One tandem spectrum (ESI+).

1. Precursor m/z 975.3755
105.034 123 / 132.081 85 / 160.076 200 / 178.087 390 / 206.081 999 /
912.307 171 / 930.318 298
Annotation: Losses from the precursor: C2H7N to 930.318. Fragments with one fitting formula: 132.081 C9H10N+. No confident formula. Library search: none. Retention time: 303 s.

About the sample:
Sample origin: Carissa bispinosa
Mass spectrometer: Q Exactive
Preparation in this study: Leaves extracted with 100% ethyl acetate, C18 solid phase extraction, reverse phase C18 LC-MS on Q Exactive, positive electrospray ionization.
Study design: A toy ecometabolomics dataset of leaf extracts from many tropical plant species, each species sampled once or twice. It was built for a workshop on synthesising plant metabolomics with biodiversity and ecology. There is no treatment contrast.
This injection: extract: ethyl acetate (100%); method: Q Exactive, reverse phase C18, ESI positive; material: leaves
Data set: sdiv ecometabolomics toydataset
